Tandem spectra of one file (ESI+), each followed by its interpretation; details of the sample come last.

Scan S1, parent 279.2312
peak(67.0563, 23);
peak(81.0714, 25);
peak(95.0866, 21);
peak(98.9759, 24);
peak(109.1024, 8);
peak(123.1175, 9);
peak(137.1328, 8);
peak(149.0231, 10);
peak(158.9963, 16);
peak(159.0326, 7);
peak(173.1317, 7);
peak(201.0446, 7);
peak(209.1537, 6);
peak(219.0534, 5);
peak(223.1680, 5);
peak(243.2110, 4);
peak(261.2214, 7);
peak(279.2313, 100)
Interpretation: Ion formula C18H31O2+; adduct and structure open. RT = 0.7 min

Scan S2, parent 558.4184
peak(59.0511, 5);
peak(99.0819, 1);
peak(104.1066, 3);
peak(115.0755, 1);
peak(117.0917, 7) C6H13O2+;
peak(175.1318, 10) C9H19O3+;
peak(184.0740, 9) C9H12O4+•;
peak(233.1728, 7);
peak(251.1901, 1);
peak(291.2170, 4) C15H31O5+;
peak(349.2636, 4);
peak(483.3423, 1);
peak(498.2010, 2);
peak(499.2393, 4);
peak(540.3043, 8);
peak(541.3921, 42) C27H57O10+ loss of NH3;
peak(558.4174, 100) precursor
Interpretation: Tentatively PPG (9), CC(O)COC(C)COC(C)COC(C)COC(C)COC(C)COC(C)COC(C)COC(C)CO (C27H56O10, [M+NH4]+). RT = 0.6 min.
Candidates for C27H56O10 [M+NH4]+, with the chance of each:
PPG (9), CC(O)COC(C)COC(C)COC(C)COC(C)COC(C)COC(C)COC(C)COC(C)CO, p=68%
none of these, p=32%

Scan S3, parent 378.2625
peak(117.0696, 31) C9H9+;
peak(119.0860, 23) C9H11+;
peak(129.0689, 31) C10H9+;
peak(131.0848, 38) C10H11+;
peak(133.1002, 25) C10H13+;
peak(141.0686, 20);
peak(143.0842, 27);
peak(145.1001, 26) C11H13+;
peak(147.0807, 23) C10H11O+;
peak(155.0851, 23) C12H11+;
peak(157.1004, 21) C12H13+;
peak(159.1158, 20) C12H15+;
peak(169.0997, 29);
peak(183.1158, 22) C14H15+ loss of C8H21NO4;
peak(185.1322, 23) C14H17+ loss of C8H19NO4;
peak(325.2134, 100);
peak(343.2278, 51) C22H31O3+ loss of H2O + NH3;
peak(378.2611, 43) precursor
Interpretation: Tentatively Iloprost, CC#CCC(C)C(O)C=CC1C(O)CC2CC(=CCCCC(=O)O)CC21 (C22H32O4, [M+NH4]+). RT = 0.6 min.
Candidates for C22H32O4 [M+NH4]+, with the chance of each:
Iloprost, CC#CCC(C)C(O)C=CC1C(O)CC2CC(=CCCCC(=O)O)CC21, p=53%
CC#CCC(C)C(O)C=CC1C(O)CC2CC3(CC21)CC3CCC(=O)O, p=5%
none of these, p=42%

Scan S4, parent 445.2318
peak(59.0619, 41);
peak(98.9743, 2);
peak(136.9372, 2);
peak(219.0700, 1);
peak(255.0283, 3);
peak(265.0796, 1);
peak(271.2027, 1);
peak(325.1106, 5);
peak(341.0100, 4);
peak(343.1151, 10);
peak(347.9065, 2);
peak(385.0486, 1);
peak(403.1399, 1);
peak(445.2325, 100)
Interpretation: Ion formula C24H33N2O6+; adduct and structure open. This ion alone may not settle the call. RT = 0.6 min

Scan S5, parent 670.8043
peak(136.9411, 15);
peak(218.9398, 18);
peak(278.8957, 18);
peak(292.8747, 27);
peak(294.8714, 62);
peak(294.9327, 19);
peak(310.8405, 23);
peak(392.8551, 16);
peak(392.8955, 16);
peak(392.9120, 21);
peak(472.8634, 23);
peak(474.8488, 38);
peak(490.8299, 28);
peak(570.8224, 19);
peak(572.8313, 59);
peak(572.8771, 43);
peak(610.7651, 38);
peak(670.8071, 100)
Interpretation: Likely inorganic or metal-containing ion. This scan alone may not settle the call. RT = 0.4 min

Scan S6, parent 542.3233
peak(104.1062, 4) C5H14NO+;
peak(133.0871, 3);
peak(156.0446, 1);
peak(184.0754, 23) C12H10NO+;
peak(327.1982, 5) C17H30NO3P+•;
peak(359.1834, 3) C17H30NO5P+•;
peak(489.1398, 20);
peak(524.3018, 16);
peak(542.3251, 100) precursor
Interpretation: Ion formula C28H49NO7P+; adduct and structure open. Likely class: Glycerophospholipids. This scan alone may not settle the call. RT = 0.6 min

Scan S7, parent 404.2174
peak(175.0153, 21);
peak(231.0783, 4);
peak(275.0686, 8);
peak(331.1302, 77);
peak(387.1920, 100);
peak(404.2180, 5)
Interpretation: Likely metal adduct ion. RT = 0.8 min

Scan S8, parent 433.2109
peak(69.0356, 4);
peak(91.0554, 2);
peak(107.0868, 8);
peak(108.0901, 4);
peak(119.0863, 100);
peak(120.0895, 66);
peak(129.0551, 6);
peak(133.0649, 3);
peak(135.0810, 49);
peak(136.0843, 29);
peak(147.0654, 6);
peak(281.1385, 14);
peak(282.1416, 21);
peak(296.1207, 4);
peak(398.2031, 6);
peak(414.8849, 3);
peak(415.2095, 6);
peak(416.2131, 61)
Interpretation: Ion C24H31O7+, likely [M+H]+ of C24H30O7; structure open. The selected precursor is its M+2 isotope peak. RT = 0.7 min

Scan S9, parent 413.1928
peak(105.0701, 8) C8H9+;
peak(111.0455, 4);
peak(119.0844, 9) C9H11+;
peak(129.0550, 6) C6H9O3+;
peak(133.0645, 67) C9H9O+;
peak(135.0766, 5);
peak(181.1069, 4) C7H17O5+;
peak(245.1136, 5);
peak(263.1236, 4);
peak(279.1212, 31) C15H19O5+ loss of C9H10O;
peak(283.1838, 4);
peak(284.1756, 4);
peak(335.1835, 5);
peak(395.1840, 4) C24H27O5+ loss of H2O;
peak(395.2914, 8);
peak(396.2141, 5);
peak(396.3058, 23);
peak(413.1943, 100) precursor
Interpretation: Ion C24H29O6+, likely [M+H]+ of C24H28O6; structure open. RT = 0.7 min

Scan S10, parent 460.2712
peak(69.0364, 2);
peak(91.0536, 1);
peak(107.0862, 2) C8H11+;
peak(119.0857, 56) C9H11+;
peak(129.0527, 2);
peak(133.0648, 2) C9H9O+;
peak(135.0804, 11) C9H11O+;
peak(281.1354, 7);
peak(295.1155, 2) C15H19O6+ loss of C11H19N;
peak(309.1297, 2);
peak(397.1989, 1);
peak(415.2101, 44) C24H31O6+ loss of C2H7N;
peak(443.2031, 49);
peak(460.2669, 100) precursor
Interpretation: Ion formula probably C26H38NO6+. RT = 0.6 min

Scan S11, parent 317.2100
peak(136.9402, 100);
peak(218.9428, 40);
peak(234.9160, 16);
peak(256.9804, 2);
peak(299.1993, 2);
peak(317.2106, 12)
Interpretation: Ion formula probably C20H29O3+. This scan alone may not settle the call. Some main peaks are unassigned, so the spectrum may be mixed. RT = 0.5 min

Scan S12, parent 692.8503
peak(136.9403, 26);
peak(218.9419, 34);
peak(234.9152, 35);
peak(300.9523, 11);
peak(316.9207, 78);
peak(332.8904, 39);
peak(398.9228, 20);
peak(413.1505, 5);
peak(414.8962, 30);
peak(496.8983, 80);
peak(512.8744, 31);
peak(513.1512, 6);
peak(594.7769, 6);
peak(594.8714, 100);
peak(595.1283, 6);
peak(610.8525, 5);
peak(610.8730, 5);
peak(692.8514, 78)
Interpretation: Likely inorganic or metal-containing ion. RT = 0.4 min

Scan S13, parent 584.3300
peak(104.1078, 5) C5H14NO+;
peak(184.0732, 27) C5H15NO4P+;
peak(548.3077, 5);
peak(566.3216, 100) C30H49NO7P+ loss of H2O;
peak(584.3320, 65) precursor
Interpretation: A weak lead: LPC 22:6;O, C30H50NO8P, [M+H]+. RT = 0.6 min

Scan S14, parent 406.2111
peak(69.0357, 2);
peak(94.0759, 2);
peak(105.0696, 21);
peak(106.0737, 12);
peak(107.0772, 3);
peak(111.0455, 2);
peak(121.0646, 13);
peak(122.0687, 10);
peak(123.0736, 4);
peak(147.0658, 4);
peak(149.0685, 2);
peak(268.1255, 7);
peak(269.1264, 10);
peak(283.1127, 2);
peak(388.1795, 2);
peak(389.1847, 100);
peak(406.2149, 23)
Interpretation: Ion formula probably C22H30NO6+. The selected precursor is its M+2 isotope peak. RT = 0.6 min

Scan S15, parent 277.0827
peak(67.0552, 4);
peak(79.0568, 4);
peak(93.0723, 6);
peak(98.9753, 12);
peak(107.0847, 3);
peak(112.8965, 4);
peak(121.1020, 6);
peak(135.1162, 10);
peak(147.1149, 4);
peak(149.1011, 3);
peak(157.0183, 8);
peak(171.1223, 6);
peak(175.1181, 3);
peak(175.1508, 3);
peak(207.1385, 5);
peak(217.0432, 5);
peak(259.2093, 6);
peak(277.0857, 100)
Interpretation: Low-mass fragments fit 121.1020 C9H13+, 67.0552 C5H7+. RT = 0.5 min

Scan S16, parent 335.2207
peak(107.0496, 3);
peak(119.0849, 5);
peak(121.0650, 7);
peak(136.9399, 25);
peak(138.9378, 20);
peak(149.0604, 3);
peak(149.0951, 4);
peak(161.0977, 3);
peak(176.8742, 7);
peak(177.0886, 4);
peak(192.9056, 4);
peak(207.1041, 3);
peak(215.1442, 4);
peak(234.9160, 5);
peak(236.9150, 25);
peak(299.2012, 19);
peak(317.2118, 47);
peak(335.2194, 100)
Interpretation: Ion formula probably C20H31O4+. RT = 0.5 min

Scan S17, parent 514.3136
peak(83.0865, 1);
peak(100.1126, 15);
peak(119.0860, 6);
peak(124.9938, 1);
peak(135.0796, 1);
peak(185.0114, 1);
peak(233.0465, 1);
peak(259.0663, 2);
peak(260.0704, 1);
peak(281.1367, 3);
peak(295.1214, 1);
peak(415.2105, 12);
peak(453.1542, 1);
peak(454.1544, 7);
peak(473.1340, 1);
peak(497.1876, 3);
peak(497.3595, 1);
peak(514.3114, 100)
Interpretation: Low-mass fragments fit 119.0860 C9H11+, 100.1126 C6H14N+, 83.0865 C6H11+. RT = 0.7 min

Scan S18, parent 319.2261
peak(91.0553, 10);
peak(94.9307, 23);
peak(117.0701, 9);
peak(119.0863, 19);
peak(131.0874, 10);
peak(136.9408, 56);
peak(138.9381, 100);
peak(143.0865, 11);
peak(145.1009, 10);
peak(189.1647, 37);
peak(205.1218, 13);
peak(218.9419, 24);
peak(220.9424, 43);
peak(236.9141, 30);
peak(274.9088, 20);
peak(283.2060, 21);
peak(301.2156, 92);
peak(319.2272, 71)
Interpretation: Ion formula probably C20H31O3+. RT = 0.5 min

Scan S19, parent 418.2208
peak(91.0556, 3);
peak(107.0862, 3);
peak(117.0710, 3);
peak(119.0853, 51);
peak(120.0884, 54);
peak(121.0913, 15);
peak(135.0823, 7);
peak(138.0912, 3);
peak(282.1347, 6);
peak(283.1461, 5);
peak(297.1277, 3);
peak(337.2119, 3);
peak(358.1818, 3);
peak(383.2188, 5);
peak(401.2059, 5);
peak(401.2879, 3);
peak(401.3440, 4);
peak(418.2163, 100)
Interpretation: Low-mass fragments fit 119.0853 C9H11+, 117.0710 C9H9+, 107.0862 C8H11+. RT = 0.6 min

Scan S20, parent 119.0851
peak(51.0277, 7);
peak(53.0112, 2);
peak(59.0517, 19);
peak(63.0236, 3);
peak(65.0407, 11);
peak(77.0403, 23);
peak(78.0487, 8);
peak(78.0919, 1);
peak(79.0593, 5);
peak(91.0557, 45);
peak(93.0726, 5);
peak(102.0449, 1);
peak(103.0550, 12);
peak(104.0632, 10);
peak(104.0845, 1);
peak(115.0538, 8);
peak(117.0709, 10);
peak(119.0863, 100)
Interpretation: Ion formula probably C9H11+. Possibly formed in the source. RT = 0.6 min

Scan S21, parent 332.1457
peak(105.0343, 11) C7H5O+ benzoyl;
peak(149.0597, 100) C9H9O2+ loss of C9H13NO3;
peak(315.1217, 11) C18H19O5+ loss of NH3;
peak(332.1470, 3) precursor
Interpretation: Likely Diethylene glycol dibenzoate, O=C(OCCOCCOC(=O)c1ccccc1)c1ccccc1 (C18H18O5, [M+NH4]+). Likely class: Benzene and substituted derivatives. RT = 0.7 min.
Candidates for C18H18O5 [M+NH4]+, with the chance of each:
Diethylene glycol dibenzoate, O=C(OCCOCCOC(=O)c1ccccc1)c1ccccc1, p=87%
none of these, p=13%

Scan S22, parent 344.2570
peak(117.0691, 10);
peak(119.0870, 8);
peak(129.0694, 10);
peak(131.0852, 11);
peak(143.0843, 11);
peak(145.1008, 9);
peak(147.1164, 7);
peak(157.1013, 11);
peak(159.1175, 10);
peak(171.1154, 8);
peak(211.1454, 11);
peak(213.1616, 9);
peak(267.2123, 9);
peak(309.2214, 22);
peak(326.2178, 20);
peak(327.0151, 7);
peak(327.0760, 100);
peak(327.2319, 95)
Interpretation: Ion formula C22H34NO2+; adduct and structure open. RT = 0.8 min

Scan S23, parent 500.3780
peak(59.0521, 7);
peak(105.0703, 5) C8H9+;
peak(112.8943, 2);
peak(115.0736, 2);
peak(117.0909, 10) C6H13O2+;
peak(121.0674, 4);
peak(157.1218, 2);
peak(175.1310, 10);
peak(233.1722, 8);
peak(267.1228, 2);
peak(291.2166, 5);
peak(349.2552, 3);
peak(387.1800, 17);
peak(425.1332, 4);
peak(426.1366, 3);
peak(483.3501, 60) C24H51O9+ loss of NH3;
peak(483.3898, 3);
peak(500.3789, 100) precursor
Interpretation: Tentatively PPG (8), CC(O)COC(C)COC(C)COC(C)COC(C)COC(C)COC(C)COC(C)CO or a related isomer (C24H50O9, [M+NH4]+). Likely class: Organooxygen compounds. This scan alone may not settle the call. RT = 0.6 min.
Candidates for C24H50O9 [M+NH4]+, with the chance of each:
PPG (8), CC(O)COC(C)COC(C)COC(C)COC(C)COC(C)COC(C)COC(C)CO, p=18%
CC(O)COC(C)COC(C)COC(C)COCC(C)OCC(C)OCC(C)OCC(C)O, p=6%
OCCCOCCCOCCCOCCCOCCCOCCCOCCCOCCCO, p=5%
none of these, p=71%

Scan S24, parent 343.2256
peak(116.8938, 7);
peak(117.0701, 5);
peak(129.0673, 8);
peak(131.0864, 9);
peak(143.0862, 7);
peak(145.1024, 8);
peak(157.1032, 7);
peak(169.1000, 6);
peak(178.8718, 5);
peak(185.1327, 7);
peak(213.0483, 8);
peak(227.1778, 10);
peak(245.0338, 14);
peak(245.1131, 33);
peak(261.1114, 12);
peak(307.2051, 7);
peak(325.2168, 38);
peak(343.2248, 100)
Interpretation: Ion formula C22H31O3+; adduct and structure open. RT = 0.5 min

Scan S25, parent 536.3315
peak(104.1059, 7) C5H14NO+;
peak(125.0007, 2);
peak(184.0728, 33) C5H15NO4P+;
peak(281.0503, 4);
peak(438.1984, 3);
peak(453.1656, 4);
peak(454.1705, 55);
peak(500.3102, 7) C26H47NO6P+ loss of 2 H2O;
peak(518.3237, 100) C26H49NO7P+ loss of H2O;
peak(534.6228, 2);
peak(536.3322, 61) precursor
Interpretation: A weak lead: LPC 18:2;O, C26H50NO8P, [M+H]+. RT = 0.6 min

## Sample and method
Species: Rattus norvegicus
Study design: Plasma metabolomics of high and low capacity running rats fed ad libitum or calorie restricted (40%) for one year. Animals were sampled fed or fasted. The aim is to link caloric restriction effects to intrinsic oxidative capacity.
Feeding state: Fast
Method: reversed phase LC-QTOF
Genotype: low capacity runner
Time: 52 weeks of diet
Material: plasma
Treatment: ad libitum feeding
Project: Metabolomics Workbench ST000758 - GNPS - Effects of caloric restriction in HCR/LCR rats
